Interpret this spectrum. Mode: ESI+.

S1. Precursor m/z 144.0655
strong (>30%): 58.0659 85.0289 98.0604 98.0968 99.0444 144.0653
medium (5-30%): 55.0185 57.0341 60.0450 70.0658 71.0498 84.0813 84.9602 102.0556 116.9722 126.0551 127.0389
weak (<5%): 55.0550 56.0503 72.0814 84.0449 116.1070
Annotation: Tentative composition C6H10NO3+. Confidence 0.77. Retention time: 1.7 min.
Peak assignments: 144.0653 C6H10NO3+ precursor; 127.0389 C6H7O3+ (NH3 lost); 126.0551 C6H8NO2+ (H2O lost); 102.0556 C4H8NO2+ (C2H2O lost); 99.0444 C5H7O2+ (CH3NO lost); 98.0604 C5H8NO+ (CH2O2 lost); 85.0289 C4H5O2+ (C2H5NO lost); 84.0449 C4H6NO+ (C2H4O2 lost); 72.0814 C4H10N+ (C2O3 lost); 71.0498 C4H7O+ (C2H3NO2 lost); 70.0658 C4H8N+ (C2H2O3 lost); 60.0450 C2H6NO+ (C4H4O2 lost); 58.0659 C3H8N+ (C3H2O3 lost); 57.0341 C3H5O+ (C3H5NO2 lost); 56.0503 C3H6N+ (C3H4O3 lost); 55.0550 C4H7+ (C2H3NO3 lost); 55.0185 C3H3O+ (C3H7NO2 lost)

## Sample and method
Organism or sample type: Homo sapiens
Study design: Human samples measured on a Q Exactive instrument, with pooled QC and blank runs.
Method: Q Exactive
Title: data grenoble-08-06-2020-blabla
